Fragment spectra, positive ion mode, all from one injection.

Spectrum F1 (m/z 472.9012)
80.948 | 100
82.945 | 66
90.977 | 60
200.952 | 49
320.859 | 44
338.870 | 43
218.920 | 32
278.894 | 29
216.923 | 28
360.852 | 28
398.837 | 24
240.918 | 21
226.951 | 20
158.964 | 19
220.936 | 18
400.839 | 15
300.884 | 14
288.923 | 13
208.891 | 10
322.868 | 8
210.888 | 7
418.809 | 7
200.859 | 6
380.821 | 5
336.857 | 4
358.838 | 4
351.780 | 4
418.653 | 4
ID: Likely inorganic or metal-containing ion. Retention 0.6 min.

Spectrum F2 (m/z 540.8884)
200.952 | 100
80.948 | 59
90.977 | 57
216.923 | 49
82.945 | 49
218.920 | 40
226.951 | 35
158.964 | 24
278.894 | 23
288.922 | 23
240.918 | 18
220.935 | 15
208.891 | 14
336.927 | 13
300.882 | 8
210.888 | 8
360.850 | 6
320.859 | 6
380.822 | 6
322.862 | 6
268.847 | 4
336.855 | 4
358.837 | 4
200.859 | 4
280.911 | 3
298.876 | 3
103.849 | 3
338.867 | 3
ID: Likely inorganic or metal-containing ion. Retention 0.6 min.

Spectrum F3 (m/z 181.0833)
123.042 | 100 C5H8NaO2+ (loss of C3H6O)
181.084 | 60 precursor
111.969 | 40
121.101 | 11
139.964 | 11
129.980 | 10
153.139 | 8
93.071 | 7 C7H9+ (loss of CH5NaO3)
140.069 | 5
107.086 | 5 C8H11+ (loss of H3NaO3)
135.082 | 4
95.086 | 4 C7H11+ (loss of CH3NaO3)
139.982 | 4
157.974 | 4
123.081 | 4
163.113 | 4
135.117 | 3
157.994 | 3
116.987 | 3
145.102 | 3
121.065 | 3
163.076 | 3
84.961 | 3
113.859 | 3
135.044 | 3
109.065 | 3
134.997 | 2
124.980 | 2
ID: Tentative composition C8H14NaO3+. Retention 2.4 min.
Candidates for C8H14O3 [M+Na]+, with the chance of each: 1-hydroxypropyl 2-methylbut-2-enoate, CC=C(C)C(=O)OC(O)CC: 0.31 | 1-hydroxypropyl 3-methylbut-2-enoate, CCC(O)OC(=O)C=C(C)C: 0.12 | not listed: 0.57

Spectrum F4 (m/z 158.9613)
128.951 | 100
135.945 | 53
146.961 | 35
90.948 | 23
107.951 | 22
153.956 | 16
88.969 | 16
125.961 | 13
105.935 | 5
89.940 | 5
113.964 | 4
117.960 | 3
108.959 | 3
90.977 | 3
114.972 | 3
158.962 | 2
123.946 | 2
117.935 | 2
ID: Likely inorganic or metal-containing ion. Retention 0.5 min.

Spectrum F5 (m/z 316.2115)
216.123 | 100 C10H18NO4+
316.212 | 99 precursor
176.092 | 25 C7H14NO4+
159.065 | 25 C7H11O4+
102.092 | 7 C5H12NO+
115.039 | 6 C5H7O3+
99.045 | 6 C5H7O2+
85.066 | 6 C5H9O+
84.081 | 5 C5H10N+
123.117 | 4 C9H15+
144.066 | 3
260.149 | 3
232.928 | 3
81.070 | 2
ID: [M+H]+ of C16H29NO5; best candidate, uncertain: COC(=O)CCC(=O)OCCN1C(C)(C)CC(O)CC1(C)C. Retention 2.9 min.
Candidates for C16H29NO5 [M+H]+, with the chance of each: COC(=O)CCC(=O)OCCN1C(C)(C)CC(O)CC1(C)C: 0.66 | C=C(CC(=O)OC)OOCCN1C(C)(C)CC(O)CC1(C)C: 0.06 | COC(=O)CCC(=O)OCCN1C(C)(C)CCC(O)C1(C)C: 0.03 | not listed: 0.25

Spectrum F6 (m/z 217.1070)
155.070 | 100 C8H11O3+ (loss of C2H6O2)
173.081 | 93 C8H13O4+ (loss of C2H4O)
217.107 | 71 precursor
111.044 | 64 C6H7O2+
129.055 | 23 C6H9O3+ (loss of C4H8O2)
83.050 | 17 C5H7O+
101.060 | 16 C5H9O2+
199.096 | 11 C10H15O4+ (loss of H2O)
89.060 | 9 C4H9O2+
127.075 | 6 C7H11O2+ (loss of C3H6O3)
80.948 | 4
85.065 | 3
113.060 | 2
89.024 | 2
87.044 | 2
ID: [M+H]+ of C10H16O5; best candidate, uncertain: Lactone G (AA-DEG), O=C1CCCCC(=O)OCCOCCO1. Retention 4.6 min.
Candidates for C10H16O5 [M+H]+, with the chance of each: Lactone G (AA-DEG), O=C1CCCCC(=O)OCCOCCO1: 0.63 | not listed: 0.37

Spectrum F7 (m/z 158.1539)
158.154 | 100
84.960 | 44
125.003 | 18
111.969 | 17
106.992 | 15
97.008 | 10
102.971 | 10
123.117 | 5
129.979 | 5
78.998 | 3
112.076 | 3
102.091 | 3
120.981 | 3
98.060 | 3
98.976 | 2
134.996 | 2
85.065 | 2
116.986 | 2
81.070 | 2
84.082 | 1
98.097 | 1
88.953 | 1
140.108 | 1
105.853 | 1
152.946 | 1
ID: Tentative composition C9H20NO+. This spectrum alone may not be enough to confirm it. Much of the strong signal is not assigned to this ion. Retention 0.9 min.

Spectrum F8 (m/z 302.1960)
102.092 | 100 C5H12NO+
302.196 | 90 precursor
123.117 | 26 C9H15+
202.108 | 13 C9H16NO4+
81.070 | 9 C6H9+
80.948 | 5
84.081 | 5 C5H10N+
162.076 | 4 C6H12NO4+
90.977 | 4
145.049 | 3
128.107 | 3
299.207 | 2
223.017 | 2
ID: Tentatively CC1(C)CC(OC(=O)CCC(=O)O)CC(C)(C)N1CCO or a related isomer (C15H27NO5, [M+H]+). Retention 0.7 min.
Candidates for C15H27NO5 [M+H]+, with the chance of each: CC1(C)CC(O)CC(C)(C)N1CCOC(=O)CCC(=O)O: 0.30 | CC1(C)CC(OC(=O)CCC(=O)O)CC(C)(C)N1CCO: 0.30 | not listed: 0.40

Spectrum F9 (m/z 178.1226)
178.122 | 100 precursor
119.049 | 44 C8H7O+ (loss of C3H9N)
91.055 | 20 C7H7+ (loss of C4H9NO)
172.943 | 5
113.964 | 5
131.974 | 4
154.935 | 4
160.075 | 3
150.091 | 3 C9H12NO+ (loss of C2H4)
164.029 | 3
142.104 | 2
155.030 | 2
136.885 | 2
118.967 | 2
125.019 | 2
86.956 | 2
150.027 | 2
162.014 | 2
146.019 | 2
174.201 | 2
136.076 | 2
ID: The ion is C11H16NO+. This scan alone may not settle the call. Retention 0.7 min.

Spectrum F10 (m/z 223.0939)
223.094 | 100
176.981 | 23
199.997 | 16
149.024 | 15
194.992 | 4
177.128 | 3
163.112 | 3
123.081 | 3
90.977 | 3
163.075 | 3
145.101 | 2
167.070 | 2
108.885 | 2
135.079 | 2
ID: Tentative composition C10H16NaO4+. Retention 3.1 min.

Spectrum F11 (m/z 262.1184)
262.118 | 100 precursor
217.097 | 45 C12H13N2O2+ (loss of CH3NO)
220.072 | 23 C10H10N3O3+ (loss of C3H6)
90.977 | 16
234.124 | 16 C12H16N3O2+ (loss of CO)
202.061 | 12 C10H8N3O2+ (loss of C3H8O)
149.034 | 8 C7H5N2O2+
86.097 | 8 C5H12N+
173.108 | 6 C11H13N2+ (loss of C2H3NO3)
199.087 | 6 C12H11N2O+ (loss of CH5NO2)
216.113 | 4 C12H14N3O+ (loss of CH2O2)
174.066 | 3 C9H8N3O+ (loss of C4H8O2)
220.092 | 2
148.050 | 2
97.065 | 1
147.055 | 1
155.050 | 1
221.117 | 1
ID: Likely Imazapyr, CC(C)C1(C)NC(c2ncccc2C(=O)O)=NC1=O (C13H15N3O3, [M+H]+). Class: Carboxylic acids and derivatives. Retention 3.9 min.
Candidates for C13H15N3O3 [M+H]+, with the chance of each: Imazapyr, CC(C)C1(C)NC(c2ncccc2C(=O)O)=NC1=O: 0.85 | not listed: 0.15

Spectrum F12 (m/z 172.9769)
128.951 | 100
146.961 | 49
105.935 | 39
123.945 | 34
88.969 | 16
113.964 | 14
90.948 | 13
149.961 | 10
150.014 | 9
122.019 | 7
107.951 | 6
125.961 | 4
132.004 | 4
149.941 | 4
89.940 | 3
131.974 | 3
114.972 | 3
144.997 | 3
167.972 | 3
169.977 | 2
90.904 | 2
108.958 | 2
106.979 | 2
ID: Likely inorganic or metal-containing ion. Retention 0.8 min.

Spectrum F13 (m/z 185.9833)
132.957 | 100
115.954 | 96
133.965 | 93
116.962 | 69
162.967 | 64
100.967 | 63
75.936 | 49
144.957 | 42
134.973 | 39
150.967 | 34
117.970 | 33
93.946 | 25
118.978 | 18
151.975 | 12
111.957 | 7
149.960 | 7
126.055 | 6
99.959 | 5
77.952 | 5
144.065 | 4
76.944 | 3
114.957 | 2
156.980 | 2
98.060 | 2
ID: Likely inorganic or metal-containing ion. Retention 0.5 min.

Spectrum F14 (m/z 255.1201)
255.120 | 100 precursor
237.109 | 84 C11H18NaO4+ (loss of H2O)
197.078 | 59 C8H14NaO4+ (loss of C3H6O)
179.068 | 26 C8H12NaO3+ (loss of C3H8O2)
139.036 | 4 C5H8NaO3+
219.100 | 4
118.956 | 2
82.096 | 2
181.964 | 2
168.209 | 2
77.111 | 2
ID: Likely formula C11H20O5 ([M+Na]+, ion C11H20NaO5+). Retention 4.2 min.

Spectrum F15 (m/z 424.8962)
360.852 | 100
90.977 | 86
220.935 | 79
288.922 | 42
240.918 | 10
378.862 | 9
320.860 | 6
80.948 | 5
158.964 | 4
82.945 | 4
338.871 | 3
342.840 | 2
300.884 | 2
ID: Likely inorganic or metal-containing ion. Retention 0.6 min.

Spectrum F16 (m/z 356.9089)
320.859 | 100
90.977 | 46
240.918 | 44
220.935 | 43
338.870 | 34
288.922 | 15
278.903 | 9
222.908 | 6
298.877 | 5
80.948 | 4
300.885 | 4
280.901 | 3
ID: Likely inorganic or metal-containing ion. Retention 0.6 min.

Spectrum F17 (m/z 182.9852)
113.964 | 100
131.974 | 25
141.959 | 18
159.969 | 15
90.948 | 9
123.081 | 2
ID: Likely inorganic or metal-containing ion. Retention 0.5 min.

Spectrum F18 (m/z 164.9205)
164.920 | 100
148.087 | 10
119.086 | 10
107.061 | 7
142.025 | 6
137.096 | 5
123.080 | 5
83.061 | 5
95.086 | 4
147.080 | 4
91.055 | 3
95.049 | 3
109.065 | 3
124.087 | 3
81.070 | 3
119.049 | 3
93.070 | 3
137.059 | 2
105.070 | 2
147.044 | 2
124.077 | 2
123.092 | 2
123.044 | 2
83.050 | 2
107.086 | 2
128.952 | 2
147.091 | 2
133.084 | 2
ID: Not annotated. Retention 0.6 min.

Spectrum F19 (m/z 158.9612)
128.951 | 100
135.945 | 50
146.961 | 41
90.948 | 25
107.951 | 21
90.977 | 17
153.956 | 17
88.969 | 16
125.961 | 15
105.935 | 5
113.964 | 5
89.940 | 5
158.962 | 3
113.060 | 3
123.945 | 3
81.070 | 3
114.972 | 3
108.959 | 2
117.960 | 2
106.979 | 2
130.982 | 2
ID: Likely inorganic or metal-containing ion. Retention 1.0 min.

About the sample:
Instrument: Q Exactive
This injection: run type: standard; material: 25 xenobiotic standards
Project: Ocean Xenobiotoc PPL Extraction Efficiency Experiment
